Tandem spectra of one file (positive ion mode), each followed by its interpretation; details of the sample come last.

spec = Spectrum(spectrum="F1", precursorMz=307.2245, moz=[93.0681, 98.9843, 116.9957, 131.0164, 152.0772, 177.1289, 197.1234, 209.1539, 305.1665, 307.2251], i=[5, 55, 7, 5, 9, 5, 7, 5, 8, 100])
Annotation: Composition C17H32NaO3+; not identified further. Another ion of the same compound would help confirm this. Retention time: 313 s.

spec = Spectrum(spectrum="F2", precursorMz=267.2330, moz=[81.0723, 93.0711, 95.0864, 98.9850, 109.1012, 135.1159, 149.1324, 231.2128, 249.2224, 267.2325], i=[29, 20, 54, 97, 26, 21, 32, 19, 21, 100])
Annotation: Best ion formula, uncertain: C17H31O2+. A better scan would help confirm this. Retention time: 314 s.

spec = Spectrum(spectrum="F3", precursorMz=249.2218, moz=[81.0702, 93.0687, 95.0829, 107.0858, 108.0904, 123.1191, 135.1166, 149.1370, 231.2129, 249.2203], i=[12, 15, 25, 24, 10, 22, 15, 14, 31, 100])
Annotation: Low-mass fragments fit 135.1166 C10H15+, 107.0858 C8H11+, 81.0702 C6H9+. Retention time: 314 s.

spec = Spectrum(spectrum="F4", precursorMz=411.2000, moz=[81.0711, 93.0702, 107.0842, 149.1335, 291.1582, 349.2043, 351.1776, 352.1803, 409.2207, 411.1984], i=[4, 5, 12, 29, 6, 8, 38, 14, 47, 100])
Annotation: Likely formula C19H32O8 ([M+Na]+, ion C19H32NaO8+). A better scan would help confirm this. Retention time: 314 s.
Peak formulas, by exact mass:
411.1984: C19H32NaO8+ (precursor)
351.1776: C17H28NaO6+ loss of C2H4O2
291.1582: C15H24NaO4+ loss of C4H8O4
149.1335: C11H17+
93.0702: C7H9+
81.0711: C6H9+

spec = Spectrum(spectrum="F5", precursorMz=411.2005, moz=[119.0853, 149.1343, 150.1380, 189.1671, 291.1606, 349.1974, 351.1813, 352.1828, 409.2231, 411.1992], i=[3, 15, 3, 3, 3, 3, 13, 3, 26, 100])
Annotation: Composition C19H32NaO8+; not identified further. A better scan would help confirm this. Retention time: 315 s.

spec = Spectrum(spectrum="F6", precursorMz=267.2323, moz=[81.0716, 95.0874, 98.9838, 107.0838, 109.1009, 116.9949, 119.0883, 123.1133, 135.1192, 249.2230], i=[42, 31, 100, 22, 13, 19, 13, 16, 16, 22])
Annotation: Best ion formula, uncertain: C17H31O2+. A better scan would help confirm this. Some main peaks are unassigned, so the spectrum may be mixed. Retention time: 315 s.

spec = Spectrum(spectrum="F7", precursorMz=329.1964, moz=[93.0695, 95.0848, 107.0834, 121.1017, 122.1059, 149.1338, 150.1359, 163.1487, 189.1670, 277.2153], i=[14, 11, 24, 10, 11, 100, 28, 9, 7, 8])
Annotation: Likely formula C17H28O6 ([M+H]+, ion C17H29O6+). Retention time: 315 s.
Peak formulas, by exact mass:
163.1487: C12H19+ loss of C5H10O6
149.1338: C11H17+ loss of C6H12O6
121.1017: C9H13+
93.0695: C7H9+

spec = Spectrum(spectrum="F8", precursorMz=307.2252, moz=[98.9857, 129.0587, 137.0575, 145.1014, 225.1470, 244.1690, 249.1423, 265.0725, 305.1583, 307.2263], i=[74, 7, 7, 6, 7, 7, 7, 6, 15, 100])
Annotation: Composition C17H32NaO3+; not identified further. Another ion of the same compound would help confirm this. Retention time: 315 s.

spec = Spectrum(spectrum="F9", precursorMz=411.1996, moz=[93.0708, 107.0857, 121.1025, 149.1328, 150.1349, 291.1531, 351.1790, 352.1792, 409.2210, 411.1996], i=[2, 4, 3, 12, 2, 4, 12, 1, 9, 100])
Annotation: Composition C19H32NaO8+; not identified further. A better scan would help confirm this. Retention time: 316 s.
Peak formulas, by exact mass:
411.1996: C19H32NaO8+ (precursor)
351.1790: C17H28NaO6+ loss of C2H4O2
149.1328: C11H17+
121.1025: C9H13+
107.0857: C8H11+
93.0708: C7H9+

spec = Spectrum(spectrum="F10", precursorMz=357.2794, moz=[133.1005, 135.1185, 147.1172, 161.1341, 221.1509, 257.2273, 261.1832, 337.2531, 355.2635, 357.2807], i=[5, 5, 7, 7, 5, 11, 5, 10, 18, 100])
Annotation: Composition C24H37O2+; not identified further. May be an in-source fragment. Retention time: 317 s.

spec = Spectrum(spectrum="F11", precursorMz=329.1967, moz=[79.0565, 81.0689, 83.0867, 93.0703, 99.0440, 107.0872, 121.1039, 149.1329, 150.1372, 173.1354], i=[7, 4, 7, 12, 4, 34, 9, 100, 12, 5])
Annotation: Likely formula C17H28O6 ([M+H]+, ion C17H29O6+). A better scan would help confirm this. Retention time: 317 s.
Peak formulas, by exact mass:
149.1329: C11H17+ loss of C6H12O6
99.0440: C5H7O2+
93.0703: C7H9+
83.0867: C6H11+

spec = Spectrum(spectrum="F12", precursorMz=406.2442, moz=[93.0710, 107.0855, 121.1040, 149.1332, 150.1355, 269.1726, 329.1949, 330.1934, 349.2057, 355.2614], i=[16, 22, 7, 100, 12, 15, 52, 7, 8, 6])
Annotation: Best ion formula, uncertain: C19H36NO8+. A better scan would help confirm this. Retention time: 317 s.
Ranked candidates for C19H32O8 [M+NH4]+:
0.06 icariside B5, CC1=CC(=O)CC(C)(C)C1(O)CCC(C)OC1OC(CO)C(O)C(O)C1O
0.04 Rehmaionoside C, CC(=O)C=CC1(O)C(C)(C)CCCC1(C)OC1OC(CO)C(O)C(O)C1O
0.90 other
Peak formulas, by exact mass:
330.1934: C16H28NO6+ loss of C3H8O2
149.1332: C11H17+
107.0855: C8H11+
93.0710: C7H9+

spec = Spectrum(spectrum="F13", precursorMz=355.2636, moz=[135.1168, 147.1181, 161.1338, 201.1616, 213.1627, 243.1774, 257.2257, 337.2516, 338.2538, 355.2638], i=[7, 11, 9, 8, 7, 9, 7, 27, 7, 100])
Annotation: Composition C24H35O2+; not identified further. May be an in-source fragment. Retention time: 318 s.

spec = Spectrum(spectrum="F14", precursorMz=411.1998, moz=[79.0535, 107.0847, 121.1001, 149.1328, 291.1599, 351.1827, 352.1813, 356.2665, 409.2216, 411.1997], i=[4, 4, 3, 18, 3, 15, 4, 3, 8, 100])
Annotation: Best ion formula, uncertain: C19H32NaO8+. A better scan would help confirm this. Retention time: 318 s.
Peak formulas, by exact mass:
411.1997: C19H32NaO8+ (precursor)
351.1827: C19H27O6+ loss of H5NaO2
291.1599: C17H23O4+ loss of C2H9NaO4
149.1328: C11H17+

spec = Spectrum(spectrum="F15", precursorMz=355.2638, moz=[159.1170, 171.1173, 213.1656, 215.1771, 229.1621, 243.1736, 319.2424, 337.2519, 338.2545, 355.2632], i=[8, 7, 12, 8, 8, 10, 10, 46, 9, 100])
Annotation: Composition C24H35O2+; not identified further. May be an in-source fragment. Retention time: 318 s.

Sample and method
Organism: Homo sapiens
Acquired on: maXis impact HD
Material: stool (fecal swab)
Method: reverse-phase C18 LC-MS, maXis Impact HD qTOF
Extract: 90% ethanol-water
Data set: American Gut Phase 1 - Metabolomics
